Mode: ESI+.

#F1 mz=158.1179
55.9346 = 17; 56.0497 = 40 C3H6N+; 69.0699 = 21 C5H9+; 70.0651 = 9 C4H8N+; 72.9370 = 7; 86.0963 = 40 C5H12N+; 90.9475 = 4; 102.0549 = 22 C4H8NO2+; 112.1120 = 100 C7H14N+; 128.9506 = 12; 130.1227 = 7 C7H16NO+; 135.9455 = 5; 146.9615 = 6; 153.9556 = 3; 158.1174 = 14 precursor
What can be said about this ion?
C8H16NO2+; most likely C8H15NO2 as [M+H]+. No structure assigned. Eluted at 253 s.
Ranked candidates for C8H15NO2 [M+H]+: 0.08 2-methyl-4-(2-methylpropyl)-1,3-oxazolidin-5-one, CC(C)CC1NC(C)OC1=O | 0.05 2-(ethenylamino)-4-methylpentanoic acid, C=CNC(CC(C)C)C(=O)O | 0.87 none of these

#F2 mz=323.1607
79.0542 = 3; 81.0696 = 5 C6H9+; 96.0807 = 7 C6H10N+; 124.0757 = 37 C7H10NO+; 136.0756 = 59 C8H10NO+; 164.0704 = 100 C9H10NO2+; 182.0811 = 93 C9H12NO3+
What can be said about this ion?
Tentative composition C16H23N2O5+. Eluted at 254 s.

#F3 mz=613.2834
70.0651 = 26 C4H8N+; 72.0806 = 8 C4H10N+; 86.0963 = 13 C5H12N+; 93.0699 = 10 C7H9+; 95.0854 = 10 C7H11+; 105.0698 = 10 C8H9+; 107.0854 = 10 C8H11+; 119.0855 = 11 C9H11+; 126.0218 = 72 C2H8NO3S+; 131.0853 = 9 C10H11+; 133.1014 = 10 C10H13+; 145.1009 = 12 C11H13+; 147.1165 = 9 C11H15+; 157.1011 = 13 C12H13+; 159.1170 = 16 C12H15+; 183.1164 = 8 C14H15+; 199.1479 = 17 C15H19+; 208.0634 = 13 C7H14NO4S+; 209.1319 = 20; 213.1634 = 11 C16H21+; 227.1431 = 18 C16H19O+; 227.1792 = 13 C17H23+; 319.2411 = 21; 337.2519 = 32; 462.2666 = 100; 480.2775 = 47; 498.2877 = 49; 516.2997 = 16 C26H46NO7S+
Best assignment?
Ion formula C26H49N2O10S2+; adduct and structure open. Likely class: Steroids and steroid derivatives. Eluted at 256 s.

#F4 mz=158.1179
55.9346 = 17; 56.0497 = 43 C3H6N+; 69.0698 = 23 C5H9+; 70.0650 = 9 C4H8N+; 72.9370 = 4; 86.0962 = 44 C5H12N+; 90.9476 = 4; 102.0548 = 25 C4H8NO2+; 112.1120 = 100 C7H14N+; 128.9507 = 13; 130.0649 = 4; 130.1227 = 5 C7H16NO+; 135.9451 = 5; 146.9608 = 6; 153.9552 = 3; 158.1174 = 17 precursor
Which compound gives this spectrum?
C8H16NO2+; most likely C8H15NO2 as [M+H]+. No structure assigned. Eluted at 257 s.
Ranked candidates for C8H15NO2 [M+H]+: 0.08 2-methyl-4-(2-methylpropyl)-1,3-oxazolidin-5-one, CC(C)CC1NC(C)OC1=O | 0.05 2-(ethenylamino)-4-methylpentanoic acid, C=CNC(CC(C)C)C(=O)O | 0.87 none of these

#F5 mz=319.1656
72.0807 = 17 C4H10N+; 79.0541 = 8 C6H7+; 80.0493 = 7 C5H6N+; 81.0698 = 6 C6H9+; 85.0284 = 5 C4H5O2+; 86.0964 = 18 C5H12N+; 108.0807 = 7 C7H10N+; 114.0369 = 6; 115.0861 = 8 C5H11N2O+; 124.0757 = 25 C7H10NO+; 125.0959 = 7 C8H13O+; 132.1015 = 5 C6H14NO2+; 136.0751 = 6 C8H10NO+; 142.0317 = 27; 143.0813 = 10 C6H11N2O2+; 150.0912 = 73 C9H12NO+; 160.0430 = 8; 166.0866 = 7 C9H12NO2+; 170.0266 = 10; 177.0782 = 5; 178.0858 = 11 C10H12NO2+; 195.0887 = 16 C10H13NO3+•; 196.0970 = 15 C10H14NO3+; 255.1153 = 14; 274.1431 = 6 C16H20NO3+; 301.1539 = 18 C17H21N2O3+; 302.1370 = 5; 319.1646 = 100 precursor
What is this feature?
Tentative composition C17H23N2O4+. This scan alone may not settle the call. Eluted at 257 s.
Ranked candidates for C17H22N2O4 [M+H]+: 0.15 CCc1c(Cc2[nH]c(C(=O)O)c(C)c2CC)[nH]c(C(=O)O)c1C | 0.85 none of these

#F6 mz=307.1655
79.0542 = 3; 81.0699 = 5 C6H9+; 91.0539 = 4; 93.0696 = 3; 122.0600 = 6 C7H8NO+; 124.0755 = 12 C7H10NO+; 126.0910 = 7 C7H12NO+; 136.0756 = 51 C8H10NO+; 138.0911 = 48 C8H12NO+; 152.0705 = 15 C8H10NO2+; 164.0703 = 100 C9H10NO2+; 170.0810 = 6 C8H12NO3+; 182.0809 = 23 C9H12NO3+; 289.1535 = 6 C16H21N2O3+; 307.1642 = 7 precursor
Identity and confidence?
Tentative composition C16H23N2O4+. Eluted at 258 s.

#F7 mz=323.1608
79.0540 = 5 C6H7+; 81.0698 = 7 C6H9+; 93.0698 = 4 C7H9+; 96.0806 = 8 C6H10N+; 97.0648 = 3; 124.0756 = 28 C7H10NO+; 136.0756 = 52 C8H10NO+; 164.0704 = 100 C9H10NO2+; 182.0810 = 87 C9H12NO3+; 323.1617 = 4 precursor
Identity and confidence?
Tentative composition C16H23N2O5+. Eluted at 258 s.

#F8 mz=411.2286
79.0541 = 4; 107.0491 = 18 C7H7O+; 108.0807 = 6 C7H10N+; 120.0810 = 6 C8H10N+; 138.0912 = 34 C8H12NO+; 139.0499 = 7 C6H7N2O2+; 162.0910 = 3; 168.1019 = 5 C9H14NO2+; 180.1017 = 100 C10H14NO2+; 274.1433 = 23 C16H20NO3+; 305.1849 = 9 C17H25N2O3+; 411.2237 = 8 precursor
Identity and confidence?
C24H31N2O4+; most likely C24H30N2O4 as [M+H]+. No structure assigned. Eluted at 258 s.

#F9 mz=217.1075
55.0544 = 37 C4H7+; 72.0807 = 6; 73.0283 = 3; 83.0490 = 50 C5H7O+; 89.0596 = 19 C4H9O2+; 101.0596 = 35 C5H9O2+; 111.0440 = 100 C6H7O2+; 113.0595 = 6 C6H9O2+; 127.0756 = 8 C7H11O2+; 129.0466 = 3; 129.0544 = 18 C6H9O3+; 155.0701 = 98 C8H11O3+; 173.0807 = 100 C8H13O4+; 199.0958 = 10 C10H15O4+; 217.1068 = 90 precursor
Annotation?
C10H17O5+; most likely C10H16O5 as [M+H]+. No structure assigned. Eluted at 259 s.
Ranked candidates: 0.30 Lactone G (AA-DEG), O=C1CCCCC(=O)OCCOCCO1 as [M+H]+ | 0.17 bis(2-hydroxyethyl) hexanedioate, O=C(CCCCC(=O)OCCO)OCCO as [M+H-H2O]+ | 0.53 none of these

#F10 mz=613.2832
70.0651 = 13 C4H8N+; 81.0698 = 9 C6H9+; 86.0963 = 9 C5H12N+; 95.0854 = 6 C7H11+; 107.0856 = 8 C8H11+; 119.0853 = 8 C9H11+; 126.0218 = 63 C2H8NO3S+; 131.0855 = 7 C10H11+; 143.0856 = 6 C11H11+; 145.1011 = 10 C11H13+; 147.1163 = 6 C11H15+; 157.1009 = 10 C12H13+; 159.1165 = 12 C12H15+; 171.1160 = 8 C13H15+; 185.1324 = 9 C14H17+; 199.1481 = 12 C15H19+; 208.0638 = 7 C7H14NO4S+; 209.1321 = 16; 213.1635 = 12 C16H21+; 227.1431 = 14 C16H19O+; 227.1793 = 8 C17H23+; 319.2404 = 18 C16H35N2O2S+; 337.2519 = 27; 462.2001 = 6; 462.2662 = 100; 480.2763 = 50; 498.2879 = 39; 516.3006 = 22
Best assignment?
Ion formula C26H49N2O10S2+; adduct and structure open. Likely class: Steroids and steroid derivatives. Eluted at 259 s.

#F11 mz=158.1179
55.0545 = 8 C4H7+; 55.9346 = 16; 56.0497 = 39 C3H6N+; 69.0698 = 21 C5H9+; 70.0649 = 8 C4H8N+; 72.9370 = 4; 83.0855 = 9 C6H11+; 86.0963 = 39 C5H12N+; 90.9476 = 3; 98.0963 = 4 C6H12N+; 102.0548 = 24 C4H8NO2+; 112.1120 = 100 C7H14N+; 128.9505 = 8; 130.0648 = 4; 130.1223 = 7 C7H16NO+; 135.9453 = 3; 146.9612 = 5; 153.9555 = 3; 158.1175 = 19 precursor
Best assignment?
C8H16NO2+; most likely C8H15NO2 as [M+H]+. No structure assigned. Eluted at 260 s.
Ranked candidates for C8H15NO2 [M+H]+: 0.12 2-(ethenylamino)-4-methylpentanoic acid, C=CNC(CC(C)C)C(=O)O | 0.04 2-methyl-4-(2-methylpropyl)-1,3-oxazolidin-5-one, CC(C)CC1NC(C)OC1=O | 0.84 none of these

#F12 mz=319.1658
80.0493 = 7 C5H6N+; 108.0805 = 6 C7H10N+; 120.0808 = 8 C8H10N+; 124.0751 = 8 C7H10NO+; 124.1118 = 7 C8H14N+; 130.0651 = 10 C9H8N+; 131.0684 = 9; 136.0757 = 7 C8H10NO+; 138.0909 = 6 C8H12NO+; 142.0318 = 11; 148.0757 = 7 C9H10NO+; 164.0715 = 7; 166.0862 = 7 C9H12NO2+; 196.0968 = 8 C10H14NO3+; 202.1221 = 8 C13H16NO+; 227.1176 = 6 C14H15N2O+; 231.1121 = 17 C13H15N2O2+; 242.1404 = 7 C15H18N2O+•; 246.1358 = 31 C14H18N2O2+•; 247.1439 = 11 C14H19N2O2+; 255.1150 = 8; 257.1640 = 47 C16H21N2O+; 273.1594 = 7 C16H21N2O2+; 283.1090 = 6; 283.1436 = 14 C17H19N2O2+; 301.1183 = 9; 301.1529 = 53; 319.1644 = 100 precursor
Which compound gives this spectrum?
Tentative composition C17H23N2O4+. Eluted at 263 s.

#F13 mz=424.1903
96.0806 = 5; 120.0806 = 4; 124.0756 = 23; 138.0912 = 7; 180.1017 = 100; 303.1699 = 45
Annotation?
Fragments with one fitting formula: 138.0912 C8H12NO+, 124.0756 C7H10NO+. Tentative formulas, best first: C20H30N3O5S+ 0.36. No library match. Eluted at 263 s.

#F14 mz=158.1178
55.0544 = 4 C4H7+; 55.9346 = 11; 56.0497 = 40 C3H6N+; 69.0699 = 21 C5H9+; 70.0650 = 11 C4H8N+; 72.9370 = 3; 86.0963 = 41 C5H12N+; 102.0549 = 23 C4H8NO2+; 112.1120 = 100 C7H14N+; 128.9506 = 9; 130.1229 = 6 C7H16NO+; 135.9452 = 4; 146.9616 = 6; 158.1175 = 16 precursor
Identity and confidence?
C8H16NO2+; most likely C8H15NO2 as [M+H]+. No structure assigned. Eluted at 264 s.
Ranked candidates for C8H15NO2 [M+H]+: 0.08 2-methyl-4-(2-methylpropyl)-1,3-oxazolidin-5-one, CC(C)CC1NC(C)OC1=O | 0.05 2-(ethenylamino)-4-methylpentanoic acid, C=CNC(CC(C)C)C(=O)O | 0.87 none of these

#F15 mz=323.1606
96.0804 = 6 C6H10N+; 124.0757 = 26 C7H10NO+; 136.0756 = 58 C8H10NO+; 140.0703 = 3; 164.0703 = 100 C9H10NO2+; 182.0810 = 89 C9H12NO3+; 287.1297 = 6
Annotation?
Tentative composition C16H23N2O5+. Eluted at 265 s.

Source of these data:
Organism: Mus musculus
Mass spectrometer: Q Exactive
Title: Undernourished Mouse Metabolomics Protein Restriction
